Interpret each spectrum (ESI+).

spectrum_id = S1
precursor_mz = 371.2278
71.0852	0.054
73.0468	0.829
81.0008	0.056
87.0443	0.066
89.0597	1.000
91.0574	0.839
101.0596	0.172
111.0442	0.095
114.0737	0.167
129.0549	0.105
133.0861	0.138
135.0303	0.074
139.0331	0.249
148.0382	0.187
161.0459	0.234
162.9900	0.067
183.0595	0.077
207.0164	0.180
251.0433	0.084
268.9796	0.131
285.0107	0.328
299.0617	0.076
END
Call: Reads as siloxane background ion. Retention 855 s.

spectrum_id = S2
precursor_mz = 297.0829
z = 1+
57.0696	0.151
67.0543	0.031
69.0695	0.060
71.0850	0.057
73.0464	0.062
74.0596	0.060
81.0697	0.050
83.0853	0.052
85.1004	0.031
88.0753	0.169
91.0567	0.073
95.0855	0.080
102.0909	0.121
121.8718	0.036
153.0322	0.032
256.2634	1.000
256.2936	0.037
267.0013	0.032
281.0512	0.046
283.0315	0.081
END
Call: No formula scored well. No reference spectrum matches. Retention 878 s.

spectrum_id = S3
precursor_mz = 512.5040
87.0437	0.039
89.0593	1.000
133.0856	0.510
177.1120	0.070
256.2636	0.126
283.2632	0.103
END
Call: No formula scored well. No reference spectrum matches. Retention 883 s.

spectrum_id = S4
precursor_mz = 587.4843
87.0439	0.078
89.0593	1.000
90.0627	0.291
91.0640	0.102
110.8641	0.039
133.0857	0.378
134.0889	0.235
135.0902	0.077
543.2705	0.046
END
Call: No formula scored well. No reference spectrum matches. Retention 898 s.

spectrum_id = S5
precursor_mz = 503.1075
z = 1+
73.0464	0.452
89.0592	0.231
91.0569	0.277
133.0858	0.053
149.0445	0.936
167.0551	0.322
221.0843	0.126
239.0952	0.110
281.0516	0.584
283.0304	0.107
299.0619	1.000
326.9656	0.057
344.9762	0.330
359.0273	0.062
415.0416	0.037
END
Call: No formula scored well. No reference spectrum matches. Retention 849 s.

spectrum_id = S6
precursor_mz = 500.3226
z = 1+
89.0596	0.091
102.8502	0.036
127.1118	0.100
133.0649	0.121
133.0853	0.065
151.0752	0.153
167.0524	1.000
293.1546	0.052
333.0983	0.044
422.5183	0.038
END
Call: No formula scored well. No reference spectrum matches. Retention 881 s.

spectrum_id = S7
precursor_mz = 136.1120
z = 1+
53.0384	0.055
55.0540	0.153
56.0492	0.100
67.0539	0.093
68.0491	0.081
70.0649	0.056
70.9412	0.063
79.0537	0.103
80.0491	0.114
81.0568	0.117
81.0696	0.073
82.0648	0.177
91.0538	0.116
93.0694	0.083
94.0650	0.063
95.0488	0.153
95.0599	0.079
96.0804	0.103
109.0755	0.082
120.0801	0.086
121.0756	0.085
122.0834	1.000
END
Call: Mass differences fit C2H7N to 91.0538, C4H8 to 80.0491. Best ion formula, uncertain: C9H14N+. Some main peaks are unassigned, so the spectrum may be mixed. Retention 895 s.

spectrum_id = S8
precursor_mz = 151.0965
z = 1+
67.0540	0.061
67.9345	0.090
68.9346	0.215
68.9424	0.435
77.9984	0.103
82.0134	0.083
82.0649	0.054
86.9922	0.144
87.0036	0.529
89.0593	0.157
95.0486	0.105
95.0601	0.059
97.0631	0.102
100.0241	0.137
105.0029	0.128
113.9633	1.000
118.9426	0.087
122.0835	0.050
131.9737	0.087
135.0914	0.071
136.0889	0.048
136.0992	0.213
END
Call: Ion C6H15O4+, likely [M+H]+ of C6H14O4; structure open. Some main peaks are unassigned, so the spectrum may be mixed. Retention 869 s.

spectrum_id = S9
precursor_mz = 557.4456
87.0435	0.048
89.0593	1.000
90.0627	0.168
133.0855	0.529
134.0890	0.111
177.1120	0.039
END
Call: No formula scored well. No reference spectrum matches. Retention 856 s.

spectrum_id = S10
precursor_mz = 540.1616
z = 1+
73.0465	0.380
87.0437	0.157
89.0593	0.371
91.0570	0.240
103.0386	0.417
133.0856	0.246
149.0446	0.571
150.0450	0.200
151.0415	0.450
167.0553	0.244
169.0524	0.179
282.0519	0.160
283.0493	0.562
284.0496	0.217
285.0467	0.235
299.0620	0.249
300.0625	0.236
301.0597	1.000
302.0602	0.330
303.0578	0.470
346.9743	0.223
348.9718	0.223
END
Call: No formula scored well. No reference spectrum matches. Retention 852 s.

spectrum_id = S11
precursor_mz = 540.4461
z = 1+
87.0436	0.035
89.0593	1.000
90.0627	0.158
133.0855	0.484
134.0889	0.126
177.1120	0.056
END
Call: Ion C28H62NO8+, likely [M+NH4]+ of C28H58O8; structure open. Retention 901 s.
Structure candidates for C28H58O8 [M+NH4]+, most likely first: CCCCCCCCCCCCCCOCCOCCOCCOCCOCCOCCOCCO: 0.27; CCCCCCCCCCCCC(C)OCCOCCOCCOCCOCCOCCOCCO (in silico): 0.08; other: 0.65

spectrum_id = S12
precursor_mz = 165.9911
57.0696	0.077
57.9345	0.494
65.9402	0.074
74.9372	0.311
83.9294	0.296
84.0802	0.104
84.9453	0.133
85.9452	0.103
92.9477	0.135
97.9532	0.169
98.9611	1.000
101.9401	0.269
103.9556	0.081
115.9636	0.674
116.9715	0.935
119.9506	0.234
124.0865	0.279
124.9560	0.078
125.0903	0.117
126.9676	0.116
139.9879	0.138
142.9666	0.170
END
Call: Reads as inorganic or metal-containing ion. Retention 859 s.

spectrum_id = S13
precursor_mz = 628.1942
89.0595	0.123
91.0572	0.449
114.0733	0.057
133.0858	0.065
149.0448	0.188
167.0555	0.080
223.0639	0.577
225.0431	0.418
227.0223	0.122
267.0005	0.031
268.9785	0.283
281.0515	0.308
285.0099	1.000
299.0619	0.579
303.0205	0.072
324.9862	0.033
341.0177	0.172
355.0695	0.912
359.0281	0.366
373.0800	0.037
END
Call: No formula scored well. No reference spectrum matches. Retention 889 s.

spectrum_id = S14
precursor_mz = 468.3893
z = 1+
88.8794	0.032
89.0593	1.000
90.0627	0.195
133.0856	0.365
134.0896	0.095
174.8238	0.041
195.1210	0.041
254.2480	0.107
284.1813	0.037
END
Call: Ion C24H54NO7+, likely [M+NH4]+ of C24H50O7; structure open. Retention 873 s.
Structure candidates for C24H50O7 [M+NH4]+, most likely first: Hexaethylene glycol monododecyl ether, CCCCCCCCCCCCOCCOCCOCCOCCOCCOCCO: 0.12; CCCCCCCCCCC(C)OCCOCCOCCOCCOCCOCCO (in silico): 0.06; CCCCCCCC(CCCC)OCCOCCOCCOCCOCCOCCO: 0.06; CCCCCCCCCC(CC)OCCOCCOCCOCCOCCOCCO (in silico): 0.03; other: 0.73

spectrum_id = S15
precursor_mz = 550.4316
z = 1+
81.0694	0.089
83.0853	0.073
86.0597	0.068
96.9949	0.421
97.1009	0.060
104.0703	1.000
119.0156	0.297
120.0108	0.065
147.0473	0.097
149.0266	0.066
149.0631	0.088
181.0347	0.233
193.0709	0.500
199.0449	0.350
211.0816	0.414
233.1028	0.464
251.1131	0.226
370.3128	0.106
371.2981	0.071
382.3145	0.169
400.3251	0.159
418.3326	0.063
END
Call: No formula scored well. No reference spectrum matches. Retention 868 s.

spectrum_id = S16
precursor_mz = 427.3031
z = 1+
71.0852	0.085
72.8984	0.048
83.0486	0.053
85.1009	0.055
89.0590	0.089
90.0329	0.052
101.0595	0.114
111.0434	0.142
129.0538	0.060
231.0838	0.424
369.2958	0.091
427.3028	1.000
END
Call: Best ion formula, uncertain: C22H44NaO6+. Retention 892 s.

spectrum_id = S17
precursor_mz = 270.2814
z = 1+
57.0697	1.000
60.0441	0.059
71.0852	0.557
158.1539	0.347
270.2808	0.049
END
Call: No formula scored well. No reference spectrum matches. Retention 886 s.

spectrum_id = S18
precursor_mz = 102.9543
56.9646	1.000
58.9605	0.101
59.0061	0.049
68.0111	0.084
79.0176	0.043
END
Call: Reads as inorganic or metal-containing ion. Retention 856 s.

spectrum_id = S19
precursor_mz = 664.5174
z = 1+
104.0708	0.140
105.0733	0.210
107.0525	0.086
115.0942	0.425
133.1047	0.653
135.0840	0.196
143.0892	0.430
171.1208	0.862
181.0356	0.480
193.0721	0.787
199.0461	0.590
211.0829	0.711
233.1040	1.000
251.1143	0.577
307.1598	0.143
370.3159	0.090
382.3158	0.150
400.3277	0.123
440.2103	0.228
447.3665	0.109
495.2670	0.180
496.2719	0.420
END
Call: No formula scored well. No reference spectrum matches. Retention 907 s.

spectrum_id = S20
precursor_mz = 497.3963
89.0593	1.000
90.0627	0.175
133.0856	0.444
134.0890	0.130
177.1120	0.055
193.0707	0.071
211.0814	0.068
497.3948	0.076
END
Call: No formula scored well. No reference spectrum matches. Retention 901 s.

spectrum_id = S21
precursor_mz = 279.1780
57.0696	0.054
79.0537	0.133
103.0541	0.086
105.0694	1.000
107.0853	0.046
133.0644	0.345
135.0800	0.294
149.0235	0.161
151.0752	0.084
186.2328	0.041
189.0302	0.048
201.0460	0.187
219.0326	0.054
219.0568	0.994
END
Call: No formula scored well. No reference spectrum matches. Retention 913 s.

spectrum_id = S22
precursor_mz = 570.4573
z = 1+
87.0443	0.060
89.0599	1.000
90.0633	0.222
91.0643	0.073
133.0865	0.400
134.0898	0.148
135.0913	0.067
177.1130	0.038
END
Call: Best ion formula, uncertain: C29H64NO9+. The call may need more than this one scan. Retention 854 s.

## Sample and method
Run type: blank
Method: Orbitrap ID-X, LC-MS/MS
Title: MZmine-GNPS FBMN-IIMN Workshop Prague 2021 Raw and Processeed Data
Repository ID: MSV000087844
